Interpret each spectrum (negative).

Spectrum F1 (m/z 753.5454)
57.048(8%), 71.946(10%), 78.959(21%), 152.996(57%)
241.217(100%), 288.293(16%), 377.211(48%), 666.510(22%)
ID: Formula candidates: C43H78O8P-, score 0.63; C38H78N2O10P-, score 0.11. Top candidate: [M-H]- of C43H79O8P. If C43H78O8P-: assigned ions: 377.211 C18H34O6P-, 241.217 C15H29O2-, 152.996 C3H6O5P-, 78.959 O3P-.

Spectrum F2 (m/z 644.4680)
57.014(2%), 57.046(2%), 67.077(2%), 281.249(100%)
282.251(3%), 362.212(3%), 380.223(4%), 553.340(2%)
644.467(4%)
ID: Tentatively the lipid PE O-30:2 (C35H68NO7P, [M-H]-). Confidence 0.87.
Peaks: 644.467: C35H67NO7P- precursor; 380.223: C17H35NO6P-; 281.249: C18H33O2-

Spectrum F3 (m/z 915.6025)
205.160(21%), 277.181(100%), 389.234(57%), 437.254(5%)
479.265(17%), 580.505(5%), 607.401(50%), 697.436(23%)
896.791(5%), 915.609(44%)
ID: [M-H]- of C56H84O10; best candidate, uncertain: CC(C)(C)c1cc(CCC(=O)OCC(CO)(COC(=O)CCc2cc(C(C)(C)C)c(O)c(C(C)(C)C)c2)COC(=O)CCc2cc(C(C)(C)C)c(O)c(C(C)(C)C)c2)cc(C(C)(C)C)c1O. Class: Benzene and substituted derivatives. Confidence 0.62.
Peaks: 915.609: C56H83O10- precursor; 697.436: C41H61O9-; 607.401: C38H55O6-; 479.265: C26H39O8-; 437.254: C24H37O7-; 389.234: C23H33O5-; 277.181: C17H25O3-; 205.160: C14H21O-
Structure candidates for C56H84O10 [M-H]-, most likely first: 0.62 CC(C)(C)c1cc(CCC(=O)OCC(CO)(COC(=O)CCc2cc(C(C)(C)C)c(O)c(C(C)(C)C)c2)COC(=O)CCc2cc(C(C)(C)C)c(O)c(C(C)(C)C)c2)cc(C(C)(C)C)c1O; 0.38 none of these

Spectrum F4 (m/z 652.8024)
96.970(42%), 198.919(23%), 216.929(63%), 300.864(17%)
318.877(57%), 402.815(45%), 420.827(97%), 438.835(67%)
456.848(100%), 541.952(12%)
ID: Likely inorganic or metal-containing ion. Confidence 0.80.

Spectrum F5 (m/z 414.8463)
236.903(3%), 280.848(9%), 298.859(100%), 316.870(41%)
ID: Likely inorganic or metal-containing ion. Confidence 0.80.

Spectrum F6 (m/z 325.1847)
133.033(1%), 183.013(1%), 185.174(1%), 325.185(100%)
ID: Best ion formula, uncertain: C18H29O3S-. Confidence 0.51.
Peaks: 325.185: C18H29O3S- precursor; 183.013: C8H7O3S- loss of C10H22; 133.033: C5H9O2S- loss of C13H20O
Structure candidates for C18H30O3S [M-H]-, most likely first: 0.26 2-dodecylbenzenesulfonic acid, CCCCCCCCCCCCc1ccccc1S(=O)(=O)O; 0.74 none of these

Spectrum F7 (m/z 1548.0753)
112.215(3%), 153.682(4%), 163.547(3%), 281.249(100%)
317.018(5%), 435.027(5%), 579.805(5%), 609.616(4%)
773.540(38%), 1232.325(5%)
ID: Best ion formula, uncertain: C84H157O20P2-.
Peaks: 281.249: C18H33O2-

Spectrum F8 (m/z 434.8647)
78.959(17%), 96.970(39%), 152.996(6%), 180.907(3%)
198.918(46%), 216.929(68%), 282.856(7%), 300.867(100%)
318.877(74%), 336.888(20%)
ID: Likely inorganic or metal-containing ion. Confidence 0.80.

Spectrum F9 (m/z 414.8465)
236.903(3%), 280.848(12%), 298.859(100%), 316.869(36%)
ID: Likely inorganic or metal-containing ion. Confidence 0.80.

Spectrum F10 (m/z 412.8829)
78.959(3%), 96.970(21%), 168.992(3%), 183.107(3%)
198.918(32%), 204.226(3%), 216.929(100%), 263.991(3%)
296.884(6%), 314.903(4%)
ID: Likely inorganic or metal-containing ion. Confidence 0.80.

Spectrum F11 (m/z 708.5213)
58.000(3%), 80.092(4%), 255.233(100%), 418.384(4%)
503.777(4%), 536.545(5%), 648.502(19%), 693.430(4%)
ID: Tentatively the lipid PE O-31:0 (C36H74NO7P, [M+HCOO]-). Confidence 0.59.
Peaks: 255.233: C16H31O2-

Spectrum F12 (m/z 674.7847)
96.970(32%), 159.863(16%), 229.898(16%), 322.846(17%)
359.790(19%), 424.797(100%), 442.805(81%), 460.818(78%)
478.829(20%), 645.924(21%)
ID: Likely inorganic or metal-containing ion. Confidence 0.80.

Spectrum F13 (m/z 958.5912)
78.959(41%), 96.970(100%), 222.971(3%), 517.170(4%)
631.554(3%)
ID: Best ion formula, uncertain: C46H89NO17P-. Confidence 0.53.
Peaks: 96.970: H2O4P-; 78.959: O3P-
Structure candidates for C46H90NO17P [M-H]-, most likely first: 0.22 MIPC t18:0/16:0, CCCCCCCCCCCCCCCC(=O)NC(COP(=O)(O)OC1C(O)C(O)C(O)C(O)C1OC1OC(CO)C(O)C(O)C1O)C(O)C(O)CCCCCCCCCCCCCC; 0.78 none of these

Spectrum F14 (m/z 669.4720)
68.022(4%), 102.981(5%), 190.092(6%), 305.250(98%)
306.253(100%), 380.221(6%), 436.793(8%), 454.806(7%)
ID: Composition C37H67NO7P-; not identified further. What was isolated is the M+1 isotope of that ion.

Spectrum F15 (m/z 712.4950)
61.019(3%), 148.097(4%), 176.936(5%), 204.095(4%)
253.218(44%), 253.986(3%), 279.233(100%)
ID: Likely formula C39H72NO8P ([M-H]-, ion C39H71NO8P-). Class: Glycerophospholipids. Confidence 0.83.
Peaks: 279.233: C18H31O2-; 253.218: C16H29O2-

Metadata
Source: Homo sapiens
Acquired on: Thermo Q Exactive Orbitrap
Strain: LNCaP AI
Material: LNCaP AI cells
Method: negative polarity, reversed-phase C18
Extract: butanol-methanol (1:1)
Sample: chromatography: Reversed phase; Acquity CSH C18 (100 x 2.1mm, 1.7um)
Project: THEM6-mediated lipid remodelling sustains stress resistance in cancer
